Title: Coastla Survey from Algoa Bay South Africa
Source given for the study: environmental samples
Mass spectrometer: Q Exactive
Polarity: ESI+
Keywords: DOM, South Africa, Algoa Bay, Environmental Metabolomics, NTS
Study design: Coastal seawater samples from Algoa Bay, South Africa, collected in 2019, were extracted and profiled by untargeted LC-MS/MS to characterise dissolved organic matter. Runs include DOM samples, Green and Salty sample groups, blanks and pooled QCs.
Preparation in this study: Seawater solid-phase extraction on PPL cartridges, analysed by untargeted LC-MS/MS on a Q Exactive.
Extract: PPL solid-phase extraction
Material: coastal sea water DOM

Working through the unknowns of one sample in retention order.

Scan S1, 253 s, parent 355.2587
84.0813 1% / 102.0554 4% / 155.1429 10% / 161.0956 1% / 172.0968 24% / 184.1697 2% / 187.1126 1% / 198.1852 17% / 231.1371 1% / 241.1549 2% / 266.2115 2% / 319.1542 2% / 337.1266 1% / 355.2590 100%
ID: Ranked ion formulas (unconfirmed): C19H35N2O4+ 0.72. The first would be C19H34N2O4 as [M+H]+. Under C19H35N2O4+: fragments: 266.2115 C16H28NO2+, 241.1549 C12H21N2O3+, 198.1852 C12H24NO+, 187.1126 C13H15O+, 184.1697 C11H22NO+, 172.0968 C8H14NO3+, 161.0956 C11H13O+, 155.1429 C10H19O+, 102.0554 C4H8NO2+, 84.0813 C5H10N+. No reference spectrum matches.

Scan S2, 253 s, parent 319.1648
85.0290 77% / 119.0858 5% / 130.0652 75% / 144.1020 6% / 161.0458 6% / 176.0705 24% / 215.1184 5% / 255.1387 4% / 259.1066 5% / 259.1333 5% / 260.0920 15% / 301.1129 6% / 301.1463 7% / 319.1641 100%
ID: Ion C17H23N2O4+, likely [M+H]+ of C17H22N2O4; structure open.
Annotated peaks: 319.1641: precursor; 260.0920: C14H14NO4+; 259.1333: C16H19O3+; 215.1184: C13H15N2O+; 176.0705: C10H10NO2+; 144.1020: C7H14NO2+; 130.0652: C9H8N+; 119.0858: C9H11+; 85.0290: C4H5O2+
Chance of each structure for C17H22N2O4 [M+H]+: 32% C[N+](C)(C)CC(CC(=O)[O-])OC(=O)Cc1c[nH]c2ccccc12; 3% C[N+](C)(C)CC(CC(=O)[O-])OC(=O)Cn1ccc2ccccc21 (in silico); 65% other

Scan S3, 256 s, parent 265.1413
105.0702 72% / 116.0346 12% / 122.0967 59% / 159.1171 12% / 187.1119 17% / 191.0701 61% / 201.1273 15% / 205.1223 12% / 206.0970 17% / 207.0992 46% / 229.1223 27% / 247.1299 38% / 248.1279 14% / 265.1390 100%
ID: Low-mass fragments fit 122.0967 C8H12N+, 116.0346 C4H6NO3+. No confident formula. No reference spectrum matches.

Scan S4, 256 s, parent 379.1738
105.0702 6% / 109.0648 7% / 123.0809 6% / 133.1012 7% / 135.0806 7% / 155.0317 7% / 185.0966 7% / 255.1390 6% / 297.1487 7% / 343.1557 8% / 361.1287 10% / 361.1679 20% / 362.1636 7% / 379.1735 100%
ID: Low-mass fragments fit 135.0806 C9H11O+, 123.0809 C8H11O+, 109.0648 C7H9O+, 105.0702 C8H9+. No confident formula. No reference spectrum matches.

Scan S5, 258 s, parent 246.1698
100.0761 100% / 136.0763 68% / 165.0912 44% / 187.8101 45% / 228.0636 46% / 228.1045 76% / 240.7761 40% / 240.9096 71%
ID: Best ion formula, uncertain: C12H24NO4+.

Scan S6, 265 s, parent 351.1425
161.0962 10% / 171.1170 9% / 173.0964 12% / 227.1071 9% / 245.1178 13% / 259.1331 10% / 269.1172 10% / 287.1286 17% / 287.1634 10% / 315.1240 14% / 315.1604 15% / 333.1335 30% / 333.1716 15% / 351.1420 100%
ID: Losses from the precursor: H2O to 333.1335, CH2O2 + H2O to 287.1286. Low-mass fragments fit 171.1170 C13H15+. No confident formula. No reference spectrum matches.

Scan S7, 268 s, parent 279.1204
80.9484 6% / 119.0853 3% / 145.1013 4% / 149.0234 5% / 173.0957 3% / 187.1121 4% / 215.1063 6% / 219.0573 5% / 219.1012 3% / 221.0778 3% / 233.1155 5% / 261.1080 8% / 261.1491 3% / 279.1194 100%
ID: Losses from the precursor: CH2O2 to 233.1155. Low-mass fragments fit 119.0853 C9H11+. No confident formula. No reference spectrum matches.

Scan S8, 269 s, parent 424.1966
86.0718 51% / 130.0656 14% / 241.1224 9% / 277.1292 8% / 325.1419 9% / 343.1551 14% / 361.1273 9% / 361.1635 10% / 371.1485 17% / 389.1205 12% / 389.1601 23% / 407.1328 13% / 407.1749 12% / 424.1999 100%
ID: Losses from the precursor: H2O + NH3 to 389.1601. Low-mass fragments fit 130.0656 C9H8N+, 86.0718 C3H8N3+. Often a marker: 130.0656 (indole methylene); isomers are possible. No confident formula. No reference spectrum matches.

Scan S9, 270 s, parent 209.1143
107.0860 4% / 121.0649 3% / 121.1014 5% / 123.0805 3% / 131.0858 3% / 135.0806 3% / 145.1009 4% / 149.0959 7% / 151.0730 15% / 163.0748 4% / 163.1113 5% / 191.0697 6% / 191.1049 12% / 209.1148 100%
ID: Ion C10H18NaO3+, likely [M+Na]+ of C10H18O3; structure open.
Annotated peaks: 209.1148: precursor; 191.1049: C10H16NaO2+; 151.0730: C7H12NaO2+; 149.0959: C10H13O+; 135.0806: C9H11O+; 131.0858: C10H11+; 123.0805: C8H11O+; 121.0649: C8H9O+; 107.0860: C8H11+

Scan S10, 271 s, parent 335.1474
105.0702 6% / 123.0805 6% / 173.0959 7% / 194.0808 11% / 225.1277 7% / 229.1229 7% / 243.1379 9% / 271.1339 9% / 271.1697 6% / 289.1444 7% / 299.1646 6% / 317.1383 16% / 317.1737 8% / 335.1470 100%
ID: Losses from the precursor: H2O to 317.1383, C6H10O5 to 173.0959. Low-mass fragments fit 173.0959 C12H13O+, 123.0805 C8H11O+, 105.0702 C8H9+. No confident formula. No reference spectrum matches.

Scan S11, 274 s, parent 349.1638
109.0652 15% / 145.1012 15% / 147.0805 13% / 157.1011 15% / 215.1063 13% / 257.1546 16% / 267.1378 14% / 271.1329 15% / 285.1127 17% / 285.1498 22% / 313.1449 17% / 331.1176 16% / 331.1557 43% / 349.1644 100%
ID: Ion C19H25O6+, likely [M+H]+ of C19H24O6; structure open.
Annotated peaks: 349.1644: precursor; 313.1449: C19H21O4+; 285.1498: C18H21O3+; 285.1127: C17H17O4+; 271.1329: C17H19O3+; 267.1378: C18H19O2+; 257.1546: C17H21O2+; 215.1063: C14H15O2+; 157.1011: C12H13+; 147.0805: C10H11O+; 109.0652: C7H9O+
Chance of each structure for C19H24O6 [M+H]+: 8% C=C(C)C1CC=C2C(=O)OC(CC3(C)CC(=O)C(CC(=O)C1)O3)C2O; 7% Abyssomicin I, CC1CCC(=O)C2=C3OC4(C)C(C)CC3(OC2=O)C(C=CC1O)C4O; 6% Eurycomalactone, CC1=CC(=O)C(O)C2(C)C1CC(=O)C1(C)C3C(=O)OC(C3C)C(O)C12; 79% other

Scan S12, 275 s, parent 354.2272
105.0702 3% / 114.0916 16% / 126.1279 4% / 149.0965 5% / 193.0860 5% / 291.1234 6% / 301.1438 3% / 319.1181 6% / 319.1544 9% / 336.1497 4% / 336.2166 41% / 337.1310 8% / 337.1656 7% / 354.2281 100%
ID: Best ion formula, uncertain: C19H32NO5+.
Annotated peaks: 354.2281: precursor; 336.2166: C19H30NO4+; 193.0860: C11H13O3+; 149.0965: C10H13O+; 126.1279: C8H16N+; 114.0916: C6H12NO+; 105.0702: C8H9+

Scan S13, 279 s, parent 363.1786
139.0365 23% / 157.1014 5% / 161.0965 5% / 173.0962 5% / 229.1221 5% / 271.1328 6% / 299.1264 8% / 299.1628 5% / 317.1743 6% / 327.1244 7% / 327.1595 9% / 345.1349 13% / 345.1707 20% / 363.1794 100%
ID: The ion is C20H27O6+. A better scan would help confirm this.
Annotated peaks: 363.1794: precursor; 345.1707: C20H25O5+; 327.1595: C20H23O4+; 317.1743: C19H25O4+; 271.1328: C17H19O3+; 229.1221: C15H17O2+; 173.0962: C12H13O+; 161.0965: C11H13O+; 157.1014: C12H13+

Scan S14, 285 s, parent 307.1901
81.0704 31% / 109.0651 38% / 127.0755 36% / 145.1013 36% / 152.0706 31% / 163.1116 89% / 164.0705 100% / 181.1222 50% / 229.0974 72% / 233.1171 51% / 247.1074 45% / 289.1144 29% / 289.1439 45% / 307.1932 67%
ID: Best ion formula, uncertain: C18H27O4+.
Annotated peaks: 307.1932: precursor; 233.1171: C14H17O3+; 181.1222: C11H17O2+; 163.1116: C11H15O+; 127.0755: C7H11O2+; 109.0651: C7H9O+; 81.0704: C6H9+

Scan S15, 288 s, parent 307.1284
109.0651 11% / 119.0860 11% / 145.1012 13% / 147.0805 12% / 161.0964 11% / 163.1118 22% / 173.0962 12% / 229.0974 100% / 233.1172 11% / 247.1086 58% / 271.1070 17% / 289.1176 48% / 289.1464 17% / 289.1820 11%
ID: Ion C15H19N2O5+, likely [M+H]+ of C15H18N2O5; structure open.
Annotated peaks: 247.1086: C13H15N2O3+; 233.1172: C14H17O3+; 229.0974: C13H13N2O2+; 173.0962: C12H13O+; 163.1118: C11H15O+; 161.0964: C11H13O+; 147.0805: C10H11O+; 119.0860: C9H11+; 109.0651: C7H9O+

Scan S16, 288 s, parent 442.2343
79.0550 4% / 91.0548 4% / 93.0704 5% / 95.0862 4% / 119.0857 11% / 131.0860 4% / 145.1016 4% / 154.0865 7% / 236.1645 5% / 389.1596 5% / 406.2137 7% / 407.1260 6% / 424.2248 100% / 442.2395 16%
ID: Losses from the precursor: H2O to 424.2248. Ranked ion formulas (unconfirmed): C22H37NO6P+ 0.67; C24H32N3O5+ 0.12. The first would be C22H36NO6P as [M+H]+. Under C22H37NO6P+: assigned ions: 424.2248 C22H35NO5P+, 406.2137 C22H33NO4P+, 236.1645 C14H22NO2+, 154.0865 C8H12NO2+, 119.0857 C9H11+, 93.0704 C7H9+, 91.0548 C7H7+. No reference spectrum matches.

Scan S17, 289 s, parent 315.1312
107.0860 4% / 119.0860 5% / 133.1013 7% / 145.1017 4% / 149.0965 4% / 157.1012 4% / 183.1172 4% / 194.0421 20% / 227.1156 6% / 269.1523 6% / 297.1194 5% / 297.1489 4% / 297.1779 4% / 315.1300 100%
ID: Low-mass fragments fit 157.1012 C12H13+, 149.0965 C10H13O+, 119.0860 C9H11+, 107.0860 C8H11+. Ranked ion formulas (unconfirmed): C10H24N2O7P+ 0.11. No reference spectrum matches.

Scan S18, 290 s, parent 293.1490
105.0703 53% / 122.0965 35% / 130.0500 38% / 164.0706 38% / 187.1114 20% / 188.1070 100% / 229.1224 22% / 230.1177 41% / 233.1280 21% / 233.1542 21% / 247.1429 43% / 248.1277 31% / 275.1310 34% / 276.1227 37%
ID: Tentatively 2-acetamido-5-oxo-5-(2-phenylethylamino)pentanoic acid, CC(=O)NC(CCC(=O)NCCc1ccccc1)C(=O)O (C15H20N2O4, [M+H]+).
Annotated peaks: 276.1227: C15H18NO4+; 248.1277: C14H18NO3+; 233.1280: C13H17N2O2+; 230.1177: C14H16NO2+; 188.1070: C12H14NO+; 187.1114: C13H15O+; 164.0706: C9H10NO2+; 130.0500: C5H8NO3+; 122.0965: C8H12N+; 105.0703: C8H9+
Chance of each structure for C15H20N2O4 [M+H]+: 51% 2-acetamido-5-oxo-5-(2-phenylethylamino)pentanoic acid, CC(=O)NC(CCC(=O)NCCc1ccccc1)C(=O)O; 49% other

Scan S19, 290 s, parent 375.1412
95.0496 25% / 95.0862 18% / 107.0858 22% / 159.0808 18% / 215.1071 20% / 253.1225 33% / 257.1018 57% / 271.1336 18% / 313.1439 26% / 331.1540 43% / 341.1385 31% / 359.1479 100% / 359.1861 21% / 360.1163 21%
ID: Low-mass fragments fit 107.0858 C8H11+, 95.0862 C7H11+, 95.0496 C6H7O+. No confident formula. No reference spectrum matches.

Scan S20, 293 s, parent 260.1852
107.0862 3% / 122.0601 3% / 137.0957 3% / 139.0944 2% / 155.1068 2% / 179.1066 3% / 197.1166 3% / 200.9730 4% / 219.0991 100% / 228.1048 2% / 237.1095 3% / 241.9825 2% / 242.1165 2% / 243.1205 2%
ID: The ion is C13H26NO4+. Another ion of the same compound would help confirm this. Much of the strong signal is not assigned to this ion.

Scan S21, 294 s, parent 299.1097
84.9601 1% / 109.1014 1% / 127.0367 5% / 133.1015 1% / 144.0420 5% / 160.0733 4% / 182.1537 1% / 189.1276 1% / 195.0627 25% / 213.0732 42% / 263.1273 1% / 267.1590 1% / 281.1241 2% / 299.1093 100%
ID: Tentatively 3R-[3R-(3R-Hydroxybutyryloxy)-butyryloxy)buteric acid, CC(O)CC(=O)OC(C)CC(=O)OC(C)CC(=O)O (C12H20O7, [M+Na]+).
Annotated peaks: 299.1093: precursor; 213.0732: C8H14NaO5+; 195.0627: C8H12NaO4+; 127.0367: C4H8NaO3+
Chance of each structure for C12H20O7 [M+Na]+: 68% 3R-[3R-(3R-Hydroxybutyryloxy)-butyryloxy)buteric acid, CC(O)CC(=O)OC(C)CC(=O)OC(C)CC(=O)O; 32% other

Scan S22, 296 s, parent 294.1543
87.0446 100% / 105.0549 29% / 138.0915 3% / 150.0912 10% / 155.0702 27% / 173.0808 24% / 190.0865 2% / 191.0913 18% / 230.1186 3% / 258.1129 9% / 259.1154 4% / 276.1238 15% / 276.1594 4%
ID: Tentatively 3R-[3R-(3R-Hydroxybutyryloxy)-butyryloxy)buteric acid, CC(O)CC(=O)OC(C)CC(=O)OC(C)CC(=O)O (C12H20O7, [M+NH4]+).
Annotated peaks: 191.0913: C8H15O5+; 173.0808: C8H13O4+; 155.0702: C8H11O3+; 150.0912: C9H12NO+; 105.0549: C4H9O3+; 87.0446: C4H7O2+
Chance of each structure for C12H20O7 [M+NH4]+: 69% 3R-[3R-(3R-Hydroxybutyryloxy)-butyryloxy)buteric acid, CC(O)CC(=O)OC(C)CC(=O)OC(C)CC(=O)O; 31% other

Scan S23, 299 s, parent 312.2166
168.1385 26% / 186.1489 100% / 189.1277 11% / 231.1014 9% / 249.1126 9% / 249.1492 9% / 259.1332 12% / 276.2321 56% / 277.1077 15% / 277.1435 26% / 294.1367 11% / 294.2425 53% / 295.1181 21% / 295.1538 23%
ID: Best ion formula, uncertain: C17H30NO4+. Much of the strong signal is not assigned to this ion.

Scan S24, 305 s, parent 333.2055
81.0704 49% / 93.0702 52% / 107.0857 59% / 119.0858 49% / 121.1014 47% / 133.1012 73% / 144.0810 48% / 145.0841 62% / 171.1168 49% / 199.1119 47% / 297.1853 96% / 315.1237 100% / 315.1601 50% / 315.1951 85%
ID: Ion C20H29O4+, likely [M+H]+ of C20H28O4; structure open.
Annotated peaks: 315.1951: C20H27O3+; 297.1853: C20H25O2+; 199.1119: C14H15O+; 171.1168: C13H15+; 119.0858: C9H11+; 107.0857: C8H11+; 93.0702: C7H9+; 81.0704: C6H9+

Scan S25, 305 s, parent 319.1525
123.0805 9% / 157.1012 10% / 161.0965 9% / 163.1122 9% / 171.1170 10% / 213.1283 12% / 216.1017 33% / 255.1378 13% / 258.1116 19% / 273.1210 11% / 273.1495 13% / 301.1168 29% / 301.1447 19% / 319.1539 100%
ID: Ion C18H23O5+, likely [M+H]+ of C18H22O5; structure open. A better scan would help confirm this.
Annotated peaks: 319.1539: precursor; 301.1447: C18H21O4+; 273.1495: C17H21O3+; 255.1378: C17H19O2+; 213.1283: C15H17O+; 171.1170: C13H15+; 163.1122: C11H15O+; 161.0965: C11H13O+; 157.1012: C12H13+; 123.0805: C8H11O+
Chance of each structure for C18H22O5 [M+H]+: 22% Laurycolactone A, CC1=CC(=O)C2(C)C1CC(=O)C1(C)C3C(=O)OC(C3C)C(O)C21; 7% 3-hydroxy-5,17-dioxo-4,5-secoestra-2,10-diene-3-oic acid, CC12CCC3C(=CC=C(O)C(=O)O)C(=O)CCC3C1CCC2=O; 4% CC12OC34CC5CC3C3OC(=O)CC6CCCC(O1)(C4C5)C63O2; 67% other

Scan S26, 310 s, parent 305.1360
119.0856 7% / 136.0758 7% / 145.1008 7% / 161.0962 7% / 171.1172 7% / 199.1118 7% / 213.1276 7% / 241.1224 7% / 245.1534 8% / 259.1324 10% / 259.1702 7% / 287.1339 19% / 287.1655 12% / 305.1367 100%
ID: Losses from the precursor: CH2O2 to 259.1324. Low-mass fragments fit 136.0758 C8H10NO+, 119.0856 C9H11+. Often a marker: 136.0758 (tyrosine immonium); isomers are possible. No confident formula. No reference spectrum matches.

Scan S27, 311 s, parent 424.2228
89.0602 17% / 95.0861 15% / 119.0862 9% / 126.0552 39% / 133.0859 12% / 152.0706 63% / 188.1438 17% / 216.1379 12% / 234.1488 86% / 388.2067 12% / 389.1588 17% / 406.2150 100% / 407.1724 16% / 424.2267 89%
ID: Ion C23H35ClNO4+, likely [M+H]+ of C23H34ClNO4; structure open.
Annotated peaks: 424.2267: precursor; 406.2150: C23H33ClNO3+; 234.1488: C14H20NO2+; 216.1379: C14H18NO+; 188.1438: C13H18N+; 152.0706: C8H10NO2+; 126.0552: C6H8NO2+; 119.0862: C9H11+; 95.0861: C7H11+

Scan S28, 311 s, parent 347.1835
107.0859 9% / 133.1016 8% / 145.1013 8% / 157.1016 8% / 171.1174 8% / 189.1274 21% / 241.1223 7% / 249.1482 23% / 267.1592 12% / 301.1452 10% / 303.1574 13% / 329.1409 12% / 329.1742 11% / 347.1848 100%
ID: Losses from the precursor: H2O to 329.1742. Low-mass fragments fit 171.1174 C13H15+, 157.1016 C12H13+, 107.0859 C8H11+. No confident formula. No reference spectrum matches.

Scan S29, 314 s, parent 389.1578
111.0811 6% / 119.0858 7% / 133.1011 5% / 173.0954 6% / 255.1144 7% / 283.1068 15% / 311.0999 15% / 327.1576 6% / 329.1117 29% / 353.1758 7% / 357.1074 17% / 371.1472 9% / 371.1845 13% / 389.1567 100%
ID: Low-mass fragments fit 119.0858 C9H11+, 111.0811 C7H11O+. No confident formula. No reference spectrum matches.
